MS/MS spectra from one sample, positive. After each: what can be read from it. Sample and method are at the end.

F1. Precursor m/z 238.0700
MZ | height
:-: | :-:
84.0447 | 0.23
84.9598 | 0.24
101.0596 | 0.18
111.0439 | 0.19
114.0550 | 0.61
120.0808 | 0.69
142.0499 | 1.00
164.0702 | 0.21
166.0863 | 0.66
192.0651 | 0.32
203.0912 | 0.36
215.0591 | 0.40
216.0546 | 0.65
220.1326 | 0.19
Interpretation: Likely formula C11H11NO5 ([M+H]+, ion C11H12NO5+). A better scan would help confirm this. Confidence 0.89. RT 1.1 min.
Structure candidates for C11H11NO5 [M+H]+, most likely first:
  O=C(CN1C(=O)CCC1C(=O)O)c1ccco1, p=0.49
  something else, p=0.51
Fragment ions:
  84.0447: C4H6NO+ loss of C7H6O4
  101.0596: C5H9O2+ loss of C6H3NO3
  111.0439: C6H7O2+ loss of C5H5NO3
  114.0550: C5H8NO2+ loss of C6H4O3
  120.0808: C8H10N+ loss of C3H2O5
  142.0499: C6H8NO3+ loss of C5H4O2
  164.0702: C9H10NO2+ loss of C2H2O3
  166.0863: C9H12NO2+ loss of C2O3
  192.0651: C10H10NO3+ loss of CH2O2

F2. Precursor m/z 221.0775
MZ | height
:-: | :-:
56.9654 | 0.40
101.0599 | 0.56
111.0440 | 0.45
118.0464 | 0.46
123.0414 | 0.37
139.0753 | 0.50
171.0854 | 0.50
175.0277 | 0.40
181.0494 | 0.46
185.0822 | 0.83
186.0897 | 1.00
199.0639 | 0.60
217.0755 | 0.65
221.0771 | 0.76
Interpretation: Ion formula probably C10H14NaO4+. Another ion of the same compound would help confirm this. Confidence 0.59. RT 1.0 min.
Fragment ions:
  101.0599: C5H9O2+ loss of C5H5NaO2
  111.0440: C6H7O2+ loss of C4H7NaO2
  123.0414: C5H8NaO2+ loss of C5H6O2
  139.0753: C8H11O2+ loss of C2H3NaO2
  221.0771: C10H14NaO4+ (precursor)

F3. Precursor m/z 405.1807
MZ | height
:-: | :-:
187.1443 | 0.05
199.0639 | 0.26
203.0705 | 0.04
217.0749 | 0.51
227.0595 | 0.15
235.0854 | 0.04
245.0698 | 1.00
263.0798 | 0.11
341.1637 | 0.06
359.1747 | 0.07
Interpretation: Tentative formulas, best first: C16H29N4O6S+ (score 0.19, explains 95%); C21H26FN2O5+ (score 0.09, explains 91%). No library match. RT 1.0 min.

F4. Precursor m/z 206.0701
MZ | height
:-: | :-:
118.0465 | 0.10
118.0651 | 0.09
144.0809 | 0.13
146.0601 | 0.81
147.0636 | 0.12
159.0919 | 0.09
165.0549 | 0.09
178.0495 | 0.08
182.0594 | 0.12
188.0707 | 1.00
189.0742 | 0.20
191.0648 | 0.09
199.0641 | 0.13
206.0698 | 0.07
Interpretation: Likely calcium adduct ion: CaC6H16NO4+. Confidence 0.59. RT 1.0 min.

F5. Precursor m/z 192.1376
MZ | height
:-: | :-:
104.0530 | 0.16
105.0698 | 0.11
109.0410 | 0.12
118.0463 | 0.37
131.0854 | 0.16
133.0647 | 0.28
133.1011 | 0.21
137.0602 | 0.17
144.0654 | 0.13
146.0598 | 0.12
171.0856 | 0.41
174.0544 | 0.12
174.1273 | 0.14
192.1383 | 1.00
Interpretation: Ion formula probably C12H18NO+. Confidence 0.84. RT 1.0 min.
Fragment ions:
  105.0698: C8H9+ loss of C4H9NO
  131.0854: C10H11+ loss of C2H7NO
  133.0647: C9H9O+ loss of C3H9N
  174.1273: C12H16N+ loss of H2O
  192.1383: C12H18NO+ (precursor)

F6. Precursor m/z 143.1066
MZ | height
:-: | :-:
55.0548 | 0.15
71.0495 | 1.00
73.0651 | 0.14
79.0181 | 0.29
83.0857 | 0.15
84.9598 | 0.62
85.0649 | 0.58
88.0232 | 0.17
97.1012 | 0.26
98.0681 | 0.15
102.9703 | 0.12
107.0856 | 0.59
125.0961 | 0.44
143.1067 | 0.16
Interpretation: Likely formula C8H14O2 ([M+H]+, ion C8H15O2+). Confidence 0.87. RT 1.1 min.
Fragment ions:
  55.0548: C4H7+ loss of C4H8O2
  71.0495: C4H7O+ loss of C4H8O
  73.0651: C4H9O+ loss of C4H6O
  83.0857: C6H11+ loss of C2H4O2
  85.0649: C5H9O+ loss of C3H6O
  97.1012: C7H13+ loss of CH2O2
  107.0856: C8H11+ loss of 2 H2O
  143.1067: C8H15O2+ (precursor)

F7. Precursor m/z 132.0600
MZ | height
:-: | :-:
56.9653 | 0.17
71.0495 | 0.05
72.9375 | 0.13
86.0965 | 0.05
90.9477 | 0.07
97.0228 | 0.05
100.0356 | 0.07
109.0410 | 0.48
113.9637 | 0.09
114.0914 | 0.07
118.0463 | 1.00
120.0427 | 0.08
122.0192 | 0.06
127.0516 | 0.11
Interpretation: No formula scored well. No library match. RT 1.0 min.

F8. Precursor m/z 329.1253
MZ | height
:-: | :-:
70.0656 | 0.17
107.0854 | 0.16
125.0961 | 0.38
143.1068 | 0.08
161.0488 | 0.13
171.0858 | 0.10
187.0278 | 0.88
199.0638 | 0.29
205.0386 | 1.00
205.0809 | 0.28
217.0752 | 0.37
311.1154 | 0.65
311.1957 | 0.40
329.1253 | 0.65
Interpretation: Losses from the precursor: H2O to 311.1154. Fragments with one fitting formula: 143.1068 C8H15O2+, 107.0854 C8H11+, 70.0656 C4H8N+. Commonly read as 70.0656 (proline immonium), though other structures fit. No formula scored well. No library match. RT 0.9 min.

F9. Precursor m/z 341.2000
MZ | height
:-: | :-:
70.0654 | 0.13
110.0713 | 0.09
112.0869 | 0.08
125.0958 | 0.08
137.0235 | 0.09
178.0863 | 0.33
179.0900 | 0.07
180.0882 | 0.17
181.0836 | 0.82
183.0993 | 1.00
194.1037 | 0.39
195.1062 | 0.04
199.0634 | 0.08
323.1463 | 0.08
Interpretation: Fragments with one fitting formula: 112.0869 C5H10N3+, 110.0713 C5H8N3+, 70.0654 C4H8N+. No formula scored well. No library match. RT 0.9 min.

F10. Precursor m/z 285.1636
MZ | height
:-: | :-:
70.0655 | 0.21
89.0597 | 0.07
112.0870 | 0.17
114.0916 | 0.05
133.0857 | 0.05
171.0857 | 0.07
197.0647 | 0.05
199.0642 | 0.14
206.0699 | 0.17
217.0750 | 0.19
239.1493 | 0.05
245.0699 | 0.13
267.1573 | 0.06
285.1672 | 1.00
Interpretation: Fragments with one fitting formula: 114.0916 C6H12NO+, 112.0870 C5H10N3+, 89.0597 C4H9O2+, 70.0655 C4H8N+. Commonly read as 89.0597 (polyethylene glycol unit), 70.0655 (proline immonium), though other structures fit. No formula scored well. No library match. RT 1.0 min.

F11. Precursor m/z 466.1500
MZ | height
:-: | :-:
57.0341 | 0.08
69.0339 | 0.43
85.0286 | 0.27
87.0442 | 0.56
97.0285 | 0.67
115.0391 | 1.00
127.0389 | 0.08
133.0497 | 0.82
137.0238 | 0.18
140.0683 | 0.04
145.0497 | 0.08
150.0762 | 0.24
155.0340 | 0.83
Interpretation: Tentative formulas, best first: C25H24NO8+ (score 0.67, explains 87%). Assuming C25H24NO8+: assigned ions: 155.0340 C7H7O4+, 150.0762 C5H12NO4+, 145.0497 C6H9O4+, 137.0238 C7H5O3+, 133.0497 C5H9O4+, 127.0389 C6H7O3+, 115.0391 C5H7O3+, 97.0285 C5H5O2+, 87.0442 C4H7O2+, 85.0286 C4H5O2+, 69.0339 C4H5O+, 57.0341 C3H5O+. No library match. RT 1.0 min.

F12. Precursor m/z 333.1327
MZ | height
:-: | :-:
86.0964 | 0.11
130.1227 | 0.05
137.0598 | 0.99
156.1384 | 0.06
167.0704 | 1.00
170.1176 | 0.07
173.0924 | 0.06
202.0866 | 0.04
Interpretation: The ion at 167.0704 would be the monomer if this is a proton-bound dimer. Fragments with one fitting formula: 173.0924 C7H13N2O3+, 170.1176 C9H16NO2+, 156.1384 C9H18NO+, 86.0964 C5H12N+. Tentative formulas, best first: C10H27N2O6P2+ (score 0.18, explains 100%). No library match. RT 1.1 min.

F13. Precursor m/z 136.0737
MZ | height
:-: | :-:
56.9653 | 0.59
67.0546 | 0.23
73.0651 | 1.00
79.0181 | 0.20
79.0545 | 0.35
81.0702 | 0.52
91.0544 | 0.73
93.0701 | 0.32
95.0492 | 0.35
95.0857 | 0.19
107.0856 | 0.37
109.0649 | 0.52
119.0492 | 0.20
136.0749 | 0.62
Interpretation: Ion formula probably C6H11NNaO+. Another ion of the same compound would help confirm this. RT 0.9 min.

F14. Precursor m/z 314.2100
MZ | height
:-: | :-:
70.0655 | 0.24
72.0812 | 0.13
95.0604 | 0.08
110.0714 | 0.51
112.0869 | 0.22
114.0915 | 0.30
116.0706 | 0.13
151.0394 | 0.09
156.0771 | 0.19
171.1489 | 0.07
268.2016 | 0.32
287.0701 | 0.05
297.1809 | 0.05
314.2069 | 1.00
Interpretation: Fragments with one fitting formula: 116.0706 C5H10NO2+, 114.0915 C6H12NO+, 112.0869 C5H10N3+, 110.0714 C5H8N3+, 95.0604 C5H7N2+, 72.0812 C4H10N+, 70.0655 C4H8N+. Commonly read as 110.0714 (histidine immonium), 70.0655 (proline immonium), though other structures fit. No formula scored well. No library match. RT 1.1 min.

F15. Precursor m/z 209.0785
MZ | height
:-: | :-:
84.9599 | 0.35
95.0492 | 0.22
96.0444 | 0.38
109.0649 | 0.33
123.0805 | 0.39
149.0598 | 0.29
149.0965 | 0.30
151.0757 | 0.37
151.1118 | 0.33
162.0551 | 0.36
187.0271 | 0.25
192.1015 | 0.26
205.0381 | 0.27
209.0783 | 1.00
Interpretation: Ion formula C9H14NaO4+; adduct and structure open. Another ion of the same compound would help confirm this. RT 1.1 min.

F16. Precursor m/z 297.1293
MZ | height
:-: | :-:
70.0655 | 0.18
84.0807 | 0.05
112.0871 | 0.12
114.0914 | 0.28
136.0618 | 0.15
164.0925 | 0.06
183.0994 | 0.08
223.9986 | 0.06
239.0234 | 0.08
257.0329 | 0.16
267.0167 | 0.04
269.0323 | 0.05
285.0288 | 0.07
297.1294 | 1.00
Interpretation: Fragments with one fitting formula: 136.0618 C5H6N5+, 112.0871 C5H10N3+, 84.0807 C5H10N+, 70.0655 C4H8N+. Commonly read as 136.0618 (protonated adenine), 84.0807 (lysine or pipecolate immonium), 70.0655 (proline immonium), though other structures fit. No formula scored well. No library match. RT 1.0 min.

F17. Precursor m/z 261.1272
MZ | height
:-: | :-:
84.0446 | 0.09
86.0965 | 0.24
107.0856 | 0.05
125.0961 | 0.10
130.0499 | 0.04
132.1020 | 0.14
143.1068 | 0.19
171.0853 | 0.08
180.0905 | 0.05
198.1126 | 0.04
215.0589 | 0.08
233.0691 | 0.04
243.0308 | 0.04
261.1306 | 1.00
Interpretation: Fragments with one fitting formula: 143.1068 C8H15O2+, 132.1020 C6H14NO2+, 130.0499 C5H8NO3+, 107.0856 C8H11+, 86.0965 C5H12N+, 84.0446 C4H6NO+. Commonly read as 86.0965 (leucine or isoleucine immonium), 84.0446 (glutamate or glutamine fragment), though other structures fit. No formula scored well. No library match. RT 1.0 min.

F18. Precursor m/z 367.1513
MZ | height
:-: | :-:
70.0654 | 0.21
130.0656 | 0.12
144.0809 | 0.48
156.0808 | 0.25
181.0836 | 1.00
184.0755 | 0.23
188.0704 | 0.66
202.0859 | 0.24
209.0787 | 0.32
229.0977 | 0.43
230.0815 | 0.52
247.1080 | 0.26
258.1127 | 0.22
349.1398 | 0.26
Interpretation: Ion formula probably C17H23N2O7+. A better scan would help confirm this. Confidence 0.65. RT 1.1 min.
Fragment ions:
  70.0654: C4H8N+
  130.0656: C9H8N+
  144.0809: C10H10N+
  156.0808: C11H10N+
  184.0755: C12H10NO+ loss of C5H13NO6
  188.0704: C11H10NO2+ loss of C6H13NO5
  202.0859: C12H12NO2+ loss of C5H11NO5
  229.0977: C13H13N2O2+ loss of C4H10O5
  230.0815: C13H12NO3+ loss of C4H11NO4
  247.1080: C13H15N2O3+ loss of C4H8O4
  258.1127: C15H16NO3+ loss of C2H7NO4
  349.1398: C17H21N2O6+ loss of H2O

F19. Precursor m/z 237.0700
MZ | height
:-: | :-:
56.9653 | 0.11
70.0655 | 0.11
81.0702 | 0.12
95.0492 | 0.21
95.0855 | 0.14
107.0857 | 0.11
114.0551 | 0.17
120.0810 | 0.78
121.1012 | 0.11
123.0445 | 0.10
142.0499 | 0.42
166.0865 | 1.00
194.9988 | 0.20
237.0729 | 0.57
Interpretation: Fragments with one fitting formula: 123.0445 C7H7O2+, 120.0810 C8H10N+, 107.0857 C8H11+, 95.0855 C7H11+, 95.0492 C6H7O+, 81.0702 C6H9+, 70.0655 C4H8N+. Commonly read as 120.0810 (phenylalanine immonium), though other structures fit. No formula scored well. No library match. RT 1.1 min.

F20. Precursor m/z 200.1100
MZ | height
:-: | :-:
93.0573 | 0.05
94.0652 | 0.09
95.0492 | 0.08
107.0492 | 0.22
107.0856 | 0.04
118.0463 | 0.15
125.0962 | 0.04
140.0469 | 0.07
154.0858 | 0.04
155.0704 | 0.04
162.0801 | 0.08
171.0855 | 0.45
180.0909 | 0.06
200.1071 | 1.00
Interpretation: Fragments with one fitting formula: 107.0856 C8H11+, 95.0492 C6H7O+, 94.0652 C6H8N+. No formula scored well. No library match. RT 1.0 min.

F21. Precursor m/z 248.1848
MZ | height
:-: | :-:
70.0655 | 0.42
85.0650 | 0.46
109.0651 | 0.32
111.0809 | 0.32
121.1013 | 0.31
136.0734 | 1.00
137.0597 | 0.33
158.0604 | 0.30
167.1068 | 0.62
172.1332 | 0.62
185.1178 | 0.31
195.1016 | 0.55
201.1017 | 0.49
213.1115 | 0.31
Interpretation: Ion formula probably C12H26NO4+. Confidence 0.53. RT 1.1 min.
Fragment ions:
  70.0655: C4H8N+ loss of C8H18O4
  85.0650: C5H9O+ loss of C7H17NO3
  109.0651: C7H9O+ loss of C5H17NO3
  111.0809: C7H11O+ loss of C5H15NO3
  167.1068: C10H15O2+ loss of C2H11NO2
  172.1332: C9H18NO2+ loss of C3H8O2
  185.1178: C10H17O3+ loss of C2H9NO

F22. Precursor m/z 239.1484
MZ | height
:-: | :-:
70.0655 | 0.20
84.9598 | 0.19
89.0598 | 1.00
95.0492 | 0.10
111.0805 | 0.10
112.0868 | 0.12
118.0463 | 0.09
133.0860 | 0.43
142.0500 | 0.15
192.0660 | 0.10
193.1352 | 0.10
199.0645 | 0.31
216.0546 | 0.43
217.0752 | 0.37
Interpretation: Fragments with one fitting formula: 112.0868 C5H10N3+, 111.0805 C7H11O+, 95.0492 C6H7O+, 89.0598 C4H9O2+, 70.0655 C4H8N+. Commonly read as 89.0598 (polyethylene glycol unit), 70.0655 (proline immonium), though other structures fit. No formula scored well. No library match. RT 0.9 min.

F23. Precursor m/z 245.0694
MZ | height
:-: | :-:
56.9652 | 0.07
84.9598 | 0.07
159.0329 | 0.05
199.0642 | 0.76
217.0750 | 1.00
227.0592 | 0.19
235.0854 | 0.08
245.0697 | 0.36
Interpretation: Likely metal adduct ion. Confidence 0.85. RT 0.9 min.

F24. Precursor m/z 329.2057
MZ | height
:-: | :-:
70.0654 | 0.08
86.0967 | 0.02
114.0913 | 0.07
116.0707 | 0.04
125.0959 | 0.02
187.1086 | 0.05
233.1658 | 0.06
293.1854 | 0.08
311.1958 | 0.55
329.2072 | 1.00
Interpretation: Losses from the precursor: H2O to 311.1958, 2 H2O to 293.1854. Tentative formulas, best first: C16H29N2O5+ (score 0.85, explains 87%). If right, neutral C16H28N2O5, [M+H]+. Assuming C16H29N2O5+: main product ions: 311.1958 C16H27N2O4+, 293.1854 C16H25N2O3+, 233.1658 C14H21N2O+, 187.1086 C8H15N2O3+, 116.0707 C5H10NO2+, 114.0913 C6H12NO+, 86.0967 C5H12N+, 70.0654 C4H8N+. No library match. RT 1.1 min.

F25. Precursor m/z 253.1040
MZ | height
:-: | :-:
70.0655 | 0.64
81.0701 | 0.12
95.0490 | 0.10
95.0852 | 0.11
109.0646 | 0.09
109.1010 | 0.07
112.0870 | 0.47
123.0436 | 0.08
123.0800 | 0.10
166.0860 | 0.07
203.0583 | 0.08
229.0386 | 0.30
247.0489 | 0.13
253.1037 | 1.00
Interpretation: Fragments with one fitting formula: 112.0870 C5H10N3+, 109.1010 C8H13+, 95.0852 C7H11+, 81.0701 C6H9+. No formula scored well. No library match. RT 1.1 min.

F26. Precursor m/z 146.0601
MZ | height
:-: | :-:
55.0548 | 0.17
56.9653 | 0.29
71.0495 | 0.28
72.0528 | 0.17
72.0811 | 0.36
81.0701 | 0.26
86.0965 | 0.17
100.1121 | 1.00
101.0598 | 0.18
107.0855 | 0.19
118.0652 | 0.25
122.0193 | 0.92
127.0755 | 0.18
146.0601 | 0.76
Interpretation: Ion formula probably C9H8NO+. Some main peaks are unassigned, so the spectrum may be mixed. RT 0.9 min.

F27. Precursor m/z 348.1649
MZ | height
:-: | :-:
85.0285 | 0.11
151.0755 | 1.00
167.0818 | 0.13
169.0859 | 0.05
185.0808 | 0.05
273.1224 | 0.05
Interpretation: Likely COc1cc(CCO)ccc1OC1OC(CO)C(O)C(O)C1O or a close isomer (C15H22O8, [M+NH4]+). Confidence 0.77. RT 1.1 min.
Structure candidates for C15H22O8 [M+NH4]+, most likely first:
  COc1cc(CCO)ccc1OC1OC(CO)C(O)C(O)C1O, p=0.11
  COc1cc(CCOC2OC(CO)C(O)C(O)C2O)ccc1O, p=0.08
  COc1ccc(CCO)cc1OC1OC(CO)C(O)C(O)C1O (in silico), p=0.03
  something else, p=0.78
Fragment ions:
  85.0285: C4H5O2+
  151.0755: C9H11O2+ loss of C6H15NO6
  169.0859: C9H13O3+ loss of C6H13NO5
  185.0808: C9H13O4+ loss of C6H13NO4

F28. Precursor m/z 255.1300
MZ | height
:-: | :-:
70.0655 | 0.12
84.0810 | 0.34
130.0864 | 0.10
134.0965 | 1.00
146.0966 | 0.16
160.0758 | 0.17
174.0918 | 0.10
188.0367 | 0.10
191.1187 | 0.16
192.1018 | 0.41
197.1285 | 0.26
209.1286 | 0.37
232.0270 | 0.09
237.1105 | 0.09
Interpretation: Fragments with one fitting formula: 130.0864 C6H12NO2+, 84.0810 C5H10N+, 70.0655 C4H8N+. Commonly read as 84.0810 (lysine or pipecolate immonium), though other structures fit. No formula scored well. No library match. RT 1.1 min.

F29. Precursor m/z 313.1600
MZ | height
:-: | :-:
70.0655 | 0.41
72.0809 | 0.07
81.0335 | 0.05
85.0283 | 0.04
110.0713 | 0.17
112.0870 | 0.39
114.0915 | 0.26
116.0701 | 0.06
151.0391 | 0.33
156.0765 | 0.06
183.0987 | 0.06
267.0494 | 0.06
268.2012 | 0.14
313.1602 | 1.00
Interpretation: Fragments with one fitting formula: 156.0765 C6H10N3O2+, 116.0701 C5H10NO2+, 114.0915 C6H12NO+, 112.0870 C5H10N3+, 110.0713 C5H8N3+, 85.0283 C4H5O2+, 81.0335 C5H5O+, 72.0809 C4H10N+, 70.0655 C4H8N+. Commonly read as 110.0713 (histidine immonium), 70.0655 (proline immonium), though other structures fit. No formula scored well. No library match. RT 1.1 min.

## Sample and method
Organism or sample type: Homo sapiens
Mass spectrometer: Q Exactive
Study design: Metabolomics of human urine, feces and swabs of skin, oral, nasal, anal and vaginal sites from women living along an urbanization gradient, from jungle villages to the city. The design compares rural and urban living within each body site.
Material: feces
Clinical group: healthy
Method: C18 positive ESI, Q Exactive
Extract: ethanol-water (9:1)
Dataset: Amerindians UrbanizationGradient
Tags: feces, urine, skin, urban
